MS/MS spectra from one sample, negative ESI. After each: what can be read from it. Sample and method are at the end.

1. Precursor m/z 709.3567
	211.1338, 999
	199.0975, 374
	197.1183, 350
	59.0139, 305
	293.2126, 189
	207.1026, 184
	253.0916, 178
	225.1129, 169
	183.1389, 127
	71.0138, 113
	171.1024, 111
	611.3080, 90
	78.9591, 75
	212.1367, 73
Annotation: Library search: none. Formula: undetermined. By mass alone: 71.0138 C3H3O2-, 59.0139 C2H3O2-. Energy setting: 27.5.

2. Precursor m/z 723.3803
	209.1182, 999 <C12H17O3->
	61.9883, 329
	201.1133, 271 <C10H17O4->
	227.1289, 148 <C12H19O4->
	171.1028, 130 <C9H15O3->
	253.0925, 98 <C9H17O8->
	71.0138, 85 <C3H3O2->
	210.1212, 71
	59.0139, 67 <C2H3O2->
	705.3270, 65
	225.1126, 51 <C12H17O4->
	83.0503, 48 <C5H7O->
	199.1334, 48 <C11H19O3->
	163.1128, 47 <C11H15O->
Annotation: Tentative composition C34H59O16-. (p = 0.75). Energy setting: 27.5.

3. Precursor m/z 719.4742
	59.0138, 999 <C2H3O2->
	293.2122, 172 <C18H29O3->
	61.9883, 157
	223.1338, 115 <C13H19O3->
	309.2068, 92 <C18H29O4->
	277.2169, 80 <C18H29O2->
	255.2325, 52 <C16H31O2->
	197.1184, 47 <C11H17O3->
Annotation: Tentative composition C41H67O10-. (p = 0.51). Energy setting: 27.5.

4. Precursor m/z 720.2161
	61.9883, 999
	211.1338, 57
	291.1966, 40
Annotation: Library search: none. Candidate ion formulas, none certain: C33H38NO17- 0.65. Assuming C33H38NO17-: fragment formulas: 291.1966 C18H27O3-, 211.1338 C12H19O3-. Energy setting: 27.5.

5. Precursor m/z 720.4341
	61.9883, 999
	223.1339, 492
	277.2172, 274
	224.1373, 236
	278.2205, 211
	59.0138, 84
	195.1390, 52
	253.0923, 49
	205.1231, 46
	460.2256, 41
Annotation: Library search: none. Formula: undetermined. By mass alone: 59.0138 C2H3O2-. Energy setting: 27.5.

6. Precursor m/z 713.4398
	477.2257, 999 <C22H38O9P->
	255.2328, 864 <C16H31O2->
	289.1808, 860 <C18H25O3->
	713.4384, 615 <precursor>
	78.9590, 454 <O3P->
	110.9853, 302 <CH4O4P->
	253.2174, 269 <C16H29O2->
	197.1183, 239 <C11H17O3->
	167.0116, 198 <C4H8O5P->
	309.2073, 192 <C18H29O4->
	109.0658, 131 <C7H9O->
	307.1916, 120 <C18H27O4->
	478.2279, 120
	423.2513, 102 <C20H40O7P->
Annotation: C38H66O10P-; most likely C38H67O10P as [M-H]-. No structure assigned. Likely class: Glycerophospholipids. (p = 0.75). Energy setting: 27.5.

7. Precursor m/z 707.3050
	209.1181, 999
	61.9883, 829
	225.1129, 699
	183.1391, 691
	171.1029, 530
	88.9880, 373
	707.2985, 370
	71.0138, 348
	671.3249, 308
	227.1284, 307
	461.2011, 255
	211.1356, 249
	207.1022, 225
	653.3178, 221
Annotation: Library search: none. Formula: undetermined. By mass alone: 171.1029 C9H15O3-, 71.0138 C3H3O2-. Energy setting: 27.5.

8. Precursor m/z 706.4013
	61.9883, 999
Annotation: Tentative composition C38H62NO7P2-. (p = 0.69). Energy setting: 27.5.

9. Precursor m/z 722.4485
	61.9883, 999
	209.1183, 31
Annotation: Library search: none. Candidate ion formulas, none certain: C32H69NO14P- 0.13. Energy setting: 27.5.

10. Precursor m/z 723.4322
	183.1389, 999 <C11H19O2->
	723.4321, 522 <precursor>
	277.2171, 328 <C18H29O2->
	165.1285, 65 <C11H17O->
	184.1423, 60
	463.2180, 56 <C21H35O11->
	227.1290, 55 <C12H19O4->
	59.0138, 54 <C2H3O2->
	253.0929, 54 <C9H17O8->
	71.0138, 43 <C3H3O2->
	101.0243, 41 <C4H5O3->
	278.2209, 38
	235.0818, 36
	209.1183, 33
Annotation: Tentative composition C39H63O12-. (p = 0.50). Energy setting: 27.5.

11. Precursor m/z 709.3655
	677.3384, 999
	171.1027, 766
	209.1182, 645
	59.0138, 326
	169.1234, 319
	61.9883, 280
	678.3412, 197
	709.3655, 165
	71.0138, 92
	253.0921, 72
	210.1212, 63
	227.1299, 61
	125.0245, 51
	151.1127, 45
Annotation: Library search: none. Formula: undetermined. Precursor loses CH4O to 677.3384. By mass alone: 171.1027 C9H15O3-, 169.1234 C10H17O2-, 125.0245 C6H5O3-, 71.0138 C3H3O2-, 59.0138 C2H3O2-. Energy setting: 27.5.

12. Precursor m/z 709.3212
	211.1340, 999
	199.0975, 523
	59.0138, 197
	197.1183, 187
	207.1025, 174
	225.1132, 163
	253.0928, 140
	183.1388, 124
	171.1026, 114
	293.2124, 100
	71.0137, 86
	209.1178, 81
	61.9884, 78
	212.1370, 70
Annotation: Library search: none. Formula: undetermined. By mass alone: 171.1026 C9H15O3-, 71.0137 C3H3O2-, 59.0138 C2H3O2-. Energy setting: 27.5.

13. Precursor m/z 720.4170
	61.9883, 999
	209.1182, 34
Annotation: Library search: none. Candidate ion formulas, none certain: C35H62NO14- 0.79. Energy setting: 27.5.

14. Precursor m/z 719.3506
	687.3226, 999 <C33H51O15->
	197.1183, 704 <C11H17O3->
	209.1182, 599 <C12H17O3->
	61.9883, 447
	688.3266, 204
	719.3508, 190 <precursor>
	179.1080, 80 <C11H15O2->
	59.0137, 62 <C2H3O2->
	83.0502, 58 <C5H7O->
	71.0139, 45 <C3H3O2->
	69.0346, 42 <C4H5O->
	241.1079, 42 <C12H17O5->
	163.1126, 40 <C11H15O->
	210.1221, 40
Annotation: Tentative composition C34H55O16-. (p = 0.59). Energy setting: 27.5.

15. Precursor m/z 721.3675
	61.9883, 999
	689.3386, 915 <C33H53O15->
	209.1180, 403 <C12H17O3->
	225.1130, 316 <C12H17O4->
	207.1023, 208 <C12H15O3->
	690.3412, 191
	243.1235, 180 <C12H19O5->
	181.1232, 142 <C11H17O2->
	99.0087, 140 <C4H3O3->
	163.1129, 121 <C11H15O->
	199.1335, 97 <C11H19O3->
	171.1027, 84 <C9H15O3->
	125.0971, 63 <C8H13O->
	71.0138, 62 <C3H3O2->
Annotation: Tentative composition C34H57O16-. (p = 0.81). Energy setting: 27.5.

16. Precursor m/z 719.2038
	315.0720, 999 <C13H15O9->
	108.0217, 549 <C6H4O2-•>
	152.0114, 490 <C7H4O4-•>
	153.0193, 184 <C7H5O4->
	109.0297, 181 <C6H5O2->
	316.0753, 85
Annotation: Tentative composition C30H39O20-. (p = 0.51). Energy setting: 27.5.

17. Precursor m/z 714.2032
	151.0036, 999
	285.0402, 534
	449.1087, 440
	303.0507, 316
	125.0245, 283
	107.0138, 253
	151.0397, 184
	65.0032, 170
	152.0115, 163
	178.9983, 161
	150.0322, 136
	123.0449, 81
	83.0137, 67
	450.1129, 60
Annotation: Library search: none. Formula: undetermined. By mass alone: 125.0245 C6H5O3-, 123.0449 C7H7O2-, 83.0137 C4H3O2-. Energy setting: 27.5.

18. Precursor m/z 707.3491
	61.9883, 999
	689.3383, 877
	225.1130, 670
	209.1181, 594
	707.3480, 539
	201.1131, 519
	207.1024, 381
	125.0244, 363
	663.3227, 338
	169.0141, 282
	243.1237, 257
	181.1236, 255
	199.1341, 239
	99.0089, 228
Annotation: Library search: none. Candidate ion formulas, none certain: C46H47N2O5- 0.13. Precursor loses H2O to 689.3383. By mass alone: 125.0244 C6H5O3-, 99.0089 C4H3O3-. Energy setting: 27.5.

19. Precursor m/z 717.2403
	163.0400, 999 <C9H7O3->
	119.0502, 941 <C8H7O->
	137.0244, 569 <C7H5O3->
	319.0820, 555 <C16H15O7->
	93.0345, 326 <C6H5O->
	61.9883, 272
	155.0350, 241 <C7H7O4->
	145.0295, 144 <C9H5O2->
	111.0452, 119 <C6H7O2->
	125.0243, 64 <C6H5O3->
	301.0718, 63 <C16H13O6->
	320.0861, 63
	83.0502, 41 <C5H7O->
	117.0346, 40 <C8H5O->
Annotation: Tentative composition C35H41O16-. (p = 0.83). Energy setting: 27.5.

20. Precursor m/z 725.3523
	61.9883, 999
	209.1185, 915 <C12H17O3->
	211.1341, 565 <C12H19O3->
	59.0138, 271 <C2H3O2->
	725.3486, 249 <precursor>
	199.0977, 205 <C10H15O4->
	227.1288, 193 <C12H19O4->
	71.0138, 150 <C3H3O2->
	125.0242, 139 <C6H5O3->
	253.0928, 109 <C9H17O8->
	197.1188, 108 <C11H17O3->
	235.0824, 93 <C9H15O7->
	171.1021, 86 <C9H15O3->
	89.0245, 73 <C3H5O3->
Annotation: Tentative composition C34H58ClO14-. (p = 0.51). Energy setting: 27.5.

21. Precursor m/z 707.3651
	223.1338, 999 <C13H19O3->
	707.3642, 665 <precursor>
	247.1337, 619 <C15H19O3->
	195.1390, 460 <C12H19O2->
	59.0138, 389 <C2H3O2->
	237.1494, 329 <C14H21O3->
	203.1080, 326 <C13H15O2->
	177.1285, 211 <C12H17O->
	61.9883, 181
	71.0138, 169 <C3H3O2->
	221.1176, 152
	205.1229, 133 <C13H17O2->
	229.1231, 133 <C15H17O2->
	483.2227, 132 <C24H35O10->
Annotation: Tentative composition C37H55O13-. (p = 0.76). Energy setting: 27.5.

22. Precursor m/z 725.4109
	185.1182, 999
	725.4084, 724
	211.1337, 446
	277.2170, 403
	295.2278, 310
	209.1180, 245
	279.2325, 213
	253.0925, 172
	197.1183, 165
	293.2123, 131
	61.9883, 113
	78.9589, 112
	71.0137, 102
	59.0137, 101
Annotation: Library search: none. Formula: undetermined. By mass alone: 71.0137 C3H3O2-, 59.0137 C2H3O2-. Energy setting: 27.5.

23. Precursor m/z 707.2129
	529.1712, 999
	365.1029, 938 <C21H17O6->
	231.0660, 893 <C13H11O4->
	383.1136, 626 <C21H19O7->
	61.9883, 475
	209.1183, 417 <C12H17O3->
	151.0402, 399 <C8H7O3->
	171.1027, 345 <C9H15O3->
	201.1129, 298 <C10H17O4->
	177.0339, 294
	125.0247, 293 <C6H5O3->
	150.0323, 281 <C8H6O3-•>
	205.0871, 252 <C12H13O3->
	225.1135, 218 <C12H17O4->
Annotation: Tentative composition C40H35O12-. (p = 0.59). Energy setting: 27.5.

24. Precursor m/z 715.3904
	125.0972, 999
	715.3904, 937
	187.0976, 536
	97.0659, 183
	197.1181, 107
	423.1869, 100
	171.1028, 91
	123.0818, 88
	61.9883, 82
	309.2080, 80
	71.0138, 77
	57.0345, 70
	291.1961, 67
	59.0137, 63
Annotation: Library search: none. Formula: undetermined. By mass alone: 171.1028 C9H15O3-, 125.0972 C8H13O-, 123.0818 C8H11O-, 97.0659 C6H9O-, 71.0138 C3H3O2-, 59.0137 C2H3O2-, 57.0345 C3H5O-. Energy setting: 27.5.

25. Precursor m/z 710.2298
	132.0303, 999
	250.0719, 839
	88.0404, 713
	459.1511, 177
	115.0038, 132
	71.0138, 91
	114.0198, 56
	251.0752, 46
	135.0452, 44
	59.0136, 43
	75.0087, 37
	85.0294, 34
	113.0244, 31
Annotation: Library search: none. Candidate ion formulas, none certain: C32H40NO17- 0.88. If right, neutral C32H41NO17, [M-H]-. Assuming C32H40NO17-: main product ions: 459.1511 C20H27O12-, 250.0719 C12H12NO5-, 135.0452 C8H7O2-, 132.0303 C4H6NO4-, 115.0038 C4H3O4-, 114.0198 C4H4NO3-, 88.0404 C3H6NO2-, 71.0138 C3H3O2-, 59.0136 C2H3O2-. Energy setting: 27.5.

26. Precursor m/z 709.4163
	197.1183, 999 <C11H17O3->
	293.2123, 579 <C18H29O3->
	253.0928, 137 <C9H17O8->
	169.1233, 67 <C10H17O2->
	198.1216, 65
	294.2156, 57
	59.0138, 52 <C2H3O2->
	275.2013, 48 <C18H27O2->
	195.1391, 45 <C12H19O2->
	433.2072, 41 <C20H33O10->
	223.1337, 34
	235.0824, 31
Annotation: Tentative composition C38H61O12-. (p = 0.68). Energy setting: 27.5.

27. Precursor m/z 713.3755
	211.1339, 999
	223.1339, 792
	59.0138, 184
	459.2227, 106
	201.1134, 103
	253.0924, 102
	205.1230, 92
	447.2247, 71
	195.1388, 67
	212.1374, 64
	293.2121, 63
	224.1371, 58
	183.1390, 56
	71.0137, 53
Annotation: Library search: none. Formula: undetermined. By mass alone: 71.0137 C3H3O2-, 59.0138 C2H3O2-. Energy setting: 27.5.

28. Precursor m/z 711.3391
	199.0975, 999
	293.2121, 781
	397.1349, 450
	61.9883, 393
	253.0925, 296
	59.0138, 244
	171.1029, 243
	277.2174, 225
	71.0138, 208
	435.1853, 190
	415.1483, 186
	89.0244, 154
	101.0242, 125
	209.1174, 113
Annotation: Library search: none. Formula: undetermined. By mass alone: 171.1029 C9H15O3-, 101.0242 C4H5O3-, 89.0244 C3H5O3-, 71.0138 C3H3O2-, 59.0138 C2H3O2-. Energy setting: 27.5.

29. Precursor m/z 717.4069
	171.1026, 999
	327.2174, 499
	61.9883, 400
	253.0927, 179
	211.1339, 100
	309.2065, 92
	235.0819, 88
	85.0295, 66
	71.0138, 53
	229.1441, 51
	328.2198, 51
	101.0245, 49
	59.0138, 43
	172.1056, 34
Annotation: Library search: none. Formula: undetermined. By mass alone: 171.1026 C9H15O3-, 85.0295 C4H5O2-, 71.0138 C3H3O2-. Energy setting: 27.5.

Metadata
Species named by the depositors: Saraca dives
Mass spectrometer: Q Exactive
Data set: Reference metabolome of Saraca dives, several tissues, redundant spectra removed
